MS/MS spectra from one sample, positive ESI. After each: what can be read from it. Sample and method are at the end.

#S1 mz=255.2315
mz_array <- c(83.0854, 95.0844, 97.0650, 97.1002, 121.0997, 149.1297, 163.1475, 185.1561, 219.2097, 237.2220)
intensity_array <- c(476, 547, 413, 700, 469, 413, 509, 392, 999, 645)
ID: Composition C16H31O2+; not identified further. This scan alone may not settle the call. Eluted at 586 s.

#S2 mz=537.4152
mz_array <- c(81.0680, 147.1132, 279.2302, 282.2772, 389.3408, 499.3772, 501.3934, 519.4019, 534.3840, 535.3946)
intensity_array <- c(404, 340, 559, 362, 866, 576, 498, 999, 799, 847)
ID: Ion formula probably C32H57O6+. Eluted at 590 s.

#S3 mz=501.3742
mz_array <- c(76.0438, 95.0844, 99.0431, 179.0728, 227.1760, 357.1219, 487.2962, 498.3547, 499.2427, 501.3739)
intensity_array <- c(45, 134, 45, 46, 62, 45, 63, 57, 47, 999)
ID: Formula: undetermined. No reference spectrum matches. Eluted at 595 s.

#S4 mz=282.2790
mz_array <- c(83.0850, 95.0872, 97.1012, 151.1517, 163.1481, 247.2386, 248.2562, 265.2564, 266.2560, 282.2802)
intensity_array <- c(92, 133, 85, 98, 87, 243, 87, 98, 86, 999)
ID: Low-mass fragments fit 97.1012 C7H13+, 83.0850 C6H11+. Formula: undetermined. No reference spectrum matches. Eluted at 594 s.

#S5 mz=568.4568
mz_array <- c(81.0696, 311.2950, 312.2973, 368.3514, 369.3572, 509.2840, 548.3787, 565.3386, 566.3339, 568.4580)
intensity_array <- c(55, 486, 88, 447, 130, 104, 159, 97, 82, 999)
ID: Ion formula probably C33H62NO6+. This scan alone may not settle the call. Eluted at 585 s.

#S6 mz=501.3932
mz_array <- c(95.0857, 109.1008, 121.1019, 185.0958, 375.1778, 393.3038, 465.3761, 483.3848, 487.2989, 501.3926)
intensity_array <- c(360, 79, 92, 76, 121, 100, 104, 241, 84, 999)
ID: Ion formula probably C32H53O4+. Eluted at 580 s.

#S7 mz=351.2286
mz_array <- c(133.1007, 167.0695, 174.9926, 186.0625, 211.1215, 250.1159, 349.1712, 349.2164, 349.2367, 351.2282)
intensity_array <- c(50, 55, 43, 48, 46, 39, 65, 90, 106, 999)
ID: Ion formula probably C20H27N6+. This scan alone may not settle the call. Eluted at 590 s.

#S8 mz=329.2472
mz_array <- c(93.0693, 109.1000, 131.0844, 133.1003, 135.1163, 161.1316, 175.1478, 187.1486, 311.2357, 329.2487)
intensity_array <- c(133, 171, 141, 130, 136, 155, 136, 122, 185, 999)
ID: Mass differences fit H2O to 311.2357. Low-mass fragments fit 161.1316 C12H17+, 135.1163 C10H15+, 133.1003 C10H13+, 93.0693 C7H9+. Formula: undetermined. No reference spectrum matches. Eluted at 590 s.

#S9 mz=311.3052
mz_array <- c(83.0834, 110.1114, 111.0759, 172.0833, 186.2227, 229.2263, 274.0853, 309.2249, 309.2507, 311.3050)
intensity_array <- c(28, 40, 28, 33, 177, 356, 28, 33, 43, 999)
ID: C19H39N2O+; most likely C19H38N2O as [M+H]+. No structure assigned. (p = 0.77). Eluted at 589 s.
Annotated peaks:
- 229.2263 C13H29N2O+ (loss of C6H10)
- 311.3050 C19H39N2O+ (precursor)

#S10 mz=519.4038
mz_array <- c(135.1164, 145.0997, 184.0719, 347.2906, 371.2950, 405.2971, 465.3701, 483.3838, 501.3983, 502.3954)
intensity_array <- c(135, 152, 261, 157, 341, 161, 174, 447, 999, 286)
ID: C32H55O5+; most likely C32H54O5 as [M+H]+. No structure assigned. Eluted at 580 s.

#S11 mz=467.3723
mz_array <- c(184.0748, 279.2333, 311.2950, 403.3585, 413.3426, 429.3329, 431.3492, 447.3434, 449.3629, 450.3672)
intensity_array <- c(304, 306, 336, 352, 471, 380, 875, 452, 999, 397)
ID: Formula: undetermined. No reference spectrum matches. Eluted at 583 s.

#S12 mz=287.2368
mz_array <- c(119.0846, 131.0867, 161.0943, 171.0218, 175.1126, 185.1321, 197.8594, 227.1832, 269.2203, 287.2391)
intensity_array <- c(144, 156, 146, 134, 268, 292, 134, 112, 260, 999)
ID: Formula: undetermined. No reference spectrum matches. Eluted at 599 s.

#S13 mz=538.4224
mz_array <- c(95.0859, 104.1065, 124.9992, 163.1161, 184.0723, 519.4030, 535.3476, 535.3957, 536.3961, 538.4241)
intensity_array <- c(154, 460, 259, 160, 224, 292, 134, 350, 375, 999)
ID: C28H61NO6P+; most likely C28H60NO6P as [M+H]+. No structure assigned. Eluted at 598 s.

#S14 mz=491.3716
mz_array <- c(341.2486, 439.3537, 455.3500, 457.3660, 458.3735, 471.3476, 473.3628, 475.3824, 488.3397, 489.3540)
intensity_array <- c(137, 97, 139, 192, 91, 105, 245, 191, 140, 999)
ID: Ion formula probably C30H51O5+. Eluted at 595 s.

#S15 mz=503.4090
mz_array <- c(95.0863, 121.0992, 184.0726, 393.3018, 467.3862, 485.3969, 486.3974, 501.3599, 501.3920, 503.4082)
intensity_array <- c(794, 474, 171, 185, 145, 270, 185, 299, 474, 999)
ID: Mass differences fit H2O to 485.3969, 2 H2O to 467.3862. Formula: undetermined. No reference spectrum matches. Eluted at 599 s.

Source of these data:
Species: Homo sapiens
Instrument: maXis 4G
Preparation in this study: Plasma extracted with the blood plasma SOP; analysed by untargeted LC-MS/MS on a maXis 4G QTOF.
Material: blood plasma
Clinical group: healthy
Study: Nobel twin study blood plasma
